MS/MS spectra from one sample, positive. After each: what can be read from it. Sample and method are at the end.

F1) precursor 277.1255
strong (>30%): 277.1255 [C10H22NaO7+ (precursor)] 259.1151 [C10H20NaO6+]
medium (5-30%): 260.1183
weak (<5%): 260.0925 235.1696 219.0545 213.9233 205.0386 99.0438 98.9754 95.0491
Assignment: C10H22NaO7+; most likely C10H22O7 as [M+Na]+. No structure assigned. Confidence 0.87. Elutes at 43 s.

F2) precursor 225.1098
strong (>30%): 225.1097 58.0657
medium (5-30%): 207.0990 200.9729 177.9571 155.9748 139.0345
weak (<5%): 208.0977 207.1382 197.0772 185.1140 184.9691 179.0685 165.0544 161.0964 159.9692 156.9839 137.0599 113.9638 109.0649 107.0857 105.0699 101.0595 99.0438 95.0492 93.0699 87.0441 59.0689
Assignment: Tentative composition C10H18NaO4+. A better scan would help confirm this. Some main peaks are unassigned, so the spectrum may be mixed. Elutes at 43 s.

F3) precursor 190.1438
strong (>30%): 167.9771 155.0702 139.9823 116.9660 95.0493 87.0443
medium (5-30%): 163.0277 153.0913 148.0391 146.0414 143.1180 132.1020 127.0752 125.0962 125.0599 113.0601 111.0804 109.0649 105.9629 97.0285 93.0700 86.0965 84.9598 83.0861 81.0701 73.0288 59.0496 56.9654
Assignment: The ion is C9H20NO3+. Some main peaks are unassigned, so the spectrum may be mixed. Elutes at 41 s.

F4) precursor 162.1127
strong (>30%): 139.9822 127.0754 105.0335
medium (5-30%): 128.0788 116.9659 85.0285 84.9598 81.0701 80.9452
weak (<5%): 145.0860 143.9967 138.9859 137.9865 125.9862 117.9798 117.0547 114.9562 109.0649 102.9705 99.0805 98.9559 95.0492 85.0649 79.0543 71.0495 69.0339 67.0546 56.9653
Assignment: C7H16NO3+; most likely C7H12O3 as [M+NH4]+. No structure assigned. Some main peaks are unassigned, so the spectrum may be mixed. Elutes at 42 s.

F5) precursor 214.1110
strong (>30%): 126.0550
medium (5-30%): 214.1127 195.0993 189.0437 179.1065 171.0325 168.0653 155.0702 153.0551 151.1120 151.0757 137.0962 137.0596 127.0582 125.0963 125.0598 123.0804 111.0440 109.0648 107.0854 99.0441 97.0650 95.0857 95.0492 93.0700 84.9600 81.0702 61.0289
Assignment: By mass alone: 151.1120 C10H15O+, 107.0854 C8H11+, 95.0857 C7H11+, 93.0700 C7H9+, 81.0702 C6H9+. Formula: undetermined. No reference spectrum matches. Elutes at 41 s.

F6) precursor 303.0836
strong (>30%): 303.0826 [C14H16NaO6+ (precursor)] 151.0391 [C8H7O3+] 123.0439 [C7H7O2+] 89.0235 [C3H5O3+]
medium (5-30%): 233.0698 223.0574 [C9H12NaO5+] 215.0594 193.0491 [C10H9O4+] 187.0278 165.0549 [C9H9O3+] 163.0392 [C9H7O3+] 147.0442 [C9H7O2+] 145.0858 [C7H13O3+] 139.0391 [C7H7O3+] 137.0605 [C8H9O2+] 131.0707 [C6H11O3+]
weak (<5%): 217.0856 [C13H13O3+] 209.0704 205.0377 197.0484 191.0577 181.0493 [C9H9O4+] 153.0551 [C8H9O3+] 140.0340 111.0443 [C6H7O2+] 99.0441 [C5H7O2+] 90.9766 57.0704 [C4H9+]
Assignment: Tentative composition C14H16NaO6+. Another ion of the same compound would help confirm this. Confidence 0.57. Elutes at 45 s.

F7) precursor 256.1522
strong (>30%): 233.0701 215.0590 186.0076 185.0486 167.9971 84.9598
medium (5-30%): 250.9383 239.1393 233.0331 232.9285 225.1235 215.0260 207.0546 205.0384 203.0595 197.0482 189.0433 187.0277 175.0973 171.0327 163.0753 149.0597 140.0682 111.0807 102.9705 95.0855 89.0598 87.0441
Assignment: Tentative composition C11H23NNaO4+. Another ion of the same compound would help confirm this. Some main peaks are unassigned, so the spectrum may be mixed. Elutes at 45 s.

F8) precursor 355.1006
strong (>30%): 355.1003 [C14H20NaO9+ (precursor)]
medium (5-30%): 193.0465 [C8H10NaO4+] 192.0394 [C8H9NaO4+•] 157.0839 [C6H14NaO3+] 140.0682 89.0597 [C4H9O2+]
weak (<5%): 325.0911 [C13H18NaO8+] 324.0816 [C13H17NaO8+•] 240.8951 228.8417 191.0610 186.1207 185.0421 [C6H10NaO5+] 161.0957 144.0563 133.0858 [C6H13O3+] 91.0574 85.0284 [C4H5O2+] 73.0287 [C3H5O2+]
Assignment: Tentatively Leonuriside A, COc1cc(O)cc(OC)c1OC1OC(CO)C(O)C(O)C1O or a related isomer (C14H20O9, [M+Na]+). Confidence 0.51. Elutes at 42 s.
Ranked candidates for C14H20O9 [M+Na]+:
Leonuriside A, COc1cc(O)cc(OC)c1OC1OC(CO)C(O)C(O)C1O: 0.30
Koaburaside, COc1cc(OC2OC(CO)C(O)C(O)C2O)cc(OC)c1O: 0.17
other: 0.53

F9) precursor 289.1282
strong (>30%): 289.1286 [C14H17N4O3+ (precursor)] 230.0811 [C13H12NO3+]
medium (5-30%): 271.1182 [C14H15N4O2+] 231.0846 212.0702 [C13H10NO2+] 90.9768 60.0561
weak (<5%): 265.9043 248.9005 242.0407 238.9167 220.9347 213.0735 192.9090 191.0585 157.0852 155.9837 137.0957 137.0604 101.0600 97.0647 95.0493 89.0593 84.9599 74.0967 [C4H12N+] 71.0860 [C5H11+] 69.0337 57.0703 [C4H9+]
Assignment: Tentative composition C14H17N4O3+. Confidence 0.63. Elutes at 44 s.

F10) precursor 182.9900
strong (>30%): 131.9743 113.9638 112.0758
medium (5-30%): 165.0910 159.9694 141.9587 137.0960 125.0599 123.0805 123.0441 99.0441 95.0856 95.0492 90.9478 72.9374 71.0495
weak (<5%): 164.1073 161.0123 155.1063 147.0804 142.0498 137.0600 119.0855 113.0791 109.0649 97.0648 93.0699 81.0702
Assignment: Reads as inorganic or metal-containing ion. A better scan would help confirm this. Confidence 0.78. Elutes at 45 s.

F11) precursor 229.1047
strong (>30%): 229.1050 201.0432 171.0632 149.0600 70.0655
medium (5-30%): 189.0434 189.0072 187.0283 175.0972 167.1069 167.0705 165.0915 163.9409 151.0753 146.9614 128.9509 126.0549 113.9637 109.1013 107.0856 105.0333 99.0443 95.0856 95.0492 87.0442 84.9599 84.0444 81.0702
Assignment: By mass alone: 87.0442 C4H7O2+, 84.0444 C4H6NO+, 70.0655 C4H8N+. Formula: undetermined. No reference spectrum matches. Elutes at 44 s.

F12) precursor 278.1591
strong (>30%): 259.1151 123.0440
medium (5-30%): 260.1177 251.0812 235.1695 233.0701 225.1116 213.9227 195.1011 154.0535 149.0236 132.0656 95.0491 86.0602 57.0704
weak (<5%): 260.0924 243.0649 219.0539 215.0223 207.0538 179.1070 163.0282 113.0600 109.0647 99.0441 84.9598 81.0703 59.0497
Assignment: The ion is C12H24NO6+. A better scan would help confirm this. Elutes at 41 s.

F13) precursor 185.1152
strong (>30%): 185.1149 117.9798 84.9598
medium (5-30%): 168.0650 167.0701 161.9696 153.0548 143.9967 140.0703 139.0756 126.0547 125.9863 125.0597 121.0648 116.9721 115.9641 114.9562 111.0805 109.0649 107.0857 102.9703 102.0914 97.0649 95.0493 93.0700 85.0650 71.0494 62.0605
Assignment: By mass alone: 62.0605 C2H8NO+. Formula: undetermined. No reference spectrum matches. Elutes at 42 s.

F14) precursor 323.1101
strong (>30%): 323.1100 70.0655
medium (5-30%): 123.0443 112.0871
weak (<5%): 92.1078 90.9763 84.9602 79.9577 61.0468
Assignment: By mass alone: 123.0443 C7H7O2+, 70.0655 C4H8N+. Formula: undetermined. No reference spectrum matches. Elutes at 44 s.

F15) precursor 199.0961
strong (>30%): 199.0955 [C10H15O4+ (precursor)] 181.0859 [C10H13O3+] 163.0755 [C10H11O2+] 154.0862 139.0754 [C8H11O2+] 135.0805 [C9H11O+] 128.9508 99.0441 [C5H7O2+]
medium (5-30%): 182.0911 176.9833 158.9615 157.0838 153.0911 [C9H13O2+] 146.9614 135.9456 126.0913 121.0647 [C8H9O+] 111.0805 [C7H11O+] 109.0648 [C7H9O+] 107.0855 [C8H11+] 97.0649 [C6H9O+] 95.0492 [C6H7O+] 93.0700 [C7H9+] 91.0542 [C7H7+] 83.0494 [C5H7O+] 81.0701 [C6H9+] 74.0968 71.0495 [C4H7O+]
Assignment: C10H15O4+; most likely C10H14O4 as [M+H]+. No structure assigned. A better scan would help confirm this. Confidence 0.89. Elutes at 42 s.
Ranked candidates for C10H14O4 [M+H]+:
1-(2-methyl-5-oxooxolan-2-yl)pentane-1,4-dione, CC(=O)CCC(=O)C1(C)CCC(=O)O1: 0.32
2-(3-carboxy-2-hydroxypropyl)-3-methyl-2-cyclopentenone, CC1=C(CC(O)CC(=O)O)C(=O)CC1: 0.05
Stagonolide d, CC1OC(=O)CCC(O)C=CC2OC12: 0.04
other: 0.59

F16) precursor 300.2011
strong (>30%): 219.1231 [C10H19O5+] 87.0442 [C4H7O2+]
medium (5-30%): 237.1336 [C10H21O6+] 131.0703 [C6H11O3+]
weak (<5%): 282.1915 [C12H28NO6+] 255.0530 220.1268 181.0498 167.0698 157.0839 151.0387 89.0595 88.0476 59.0497
Assignment: [M+NH4]+ of C12H26O7; best candidate, uncertain: Hexaethylene glycol, OCCOCCOCCOCCOCCOCCO. Confidence 0.60. Elutes at 42 s.
Ranked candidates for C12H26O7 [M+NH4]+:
Hexaethylene glycol, OCCOCCOCCOCCOCCOCCO: 0.60
other: 0.40

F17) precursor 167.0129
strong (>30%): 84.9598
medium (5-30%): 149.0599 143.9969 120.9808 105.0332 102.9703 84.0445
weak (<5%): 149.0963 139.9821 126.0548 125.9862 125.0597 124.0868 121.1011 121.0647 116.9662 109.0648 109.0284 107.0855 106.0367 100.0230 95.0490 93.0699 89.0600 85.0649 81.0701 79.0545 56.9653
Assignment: Reads as inorganic or metal-containing ion. Confidence 0.80. Elutes at 44 s.

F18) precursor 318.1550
strong (>30%): 259.1151 149.0600 [C9H9O2+] 145.0497 [C6H9O4+] 121.0649 [C8H9O+] 85.0286 [C4H5O2+]
medium (5-30%): 273.0650 265.1069 [C14H17O5+] 187.0759 [C12H11O2+] 180.0874 [C6H14NO5+] 151.0657 150.0630 127.0390 [C6H7O3+] 109.0285 [C6H5O2+] 97.0285 [C5H5O2+] 91.0390 [C3H7O3+] 81.0336 [C5H5O+] 69.0341 [C4H5O+]
weak (<5%): 162.0135 73.0291 [C3H5O2+] 61.0292
Assignment: Likely Salidroside, OCC1OC(OCCc2ccc(O)cc2)C(O)C(O)C1O or a close isomer (C14H20O7, [M+NH4]+). Class: Organooxygen compounds. Confidence 0.71. Elutes at 43 s.
Ranked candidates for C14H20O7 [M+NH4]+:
Salidroside, OCC1OC(OCCc2ccc(O)cc2)C(O)C(O)C1O: 0.37
OCCc1ccc(OC2OC(CO)C(O)C(O)C2O)cc1: 0.10
other: 0.53

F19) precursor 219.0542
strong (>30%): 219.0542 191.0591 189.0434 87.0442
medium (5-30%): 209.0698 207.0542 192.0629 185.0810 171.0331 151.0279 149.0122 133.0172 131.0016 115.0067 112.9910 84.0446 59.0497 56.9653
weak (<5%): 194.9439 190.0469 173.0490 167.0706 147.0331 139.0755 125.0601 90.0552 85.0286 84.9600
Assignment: Reads as calcium adduct ion (CaC7H15O5+). A better scan would help confirm this. Confidence 0.95. Elutes at 44 s.

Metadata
Species: Homo sapiens
MS platform: Q Exactive
Method: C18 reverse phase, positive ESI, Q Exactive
Time: day 8
Material: arm skin swab
Extract: ethanol-water (9:1)
Repository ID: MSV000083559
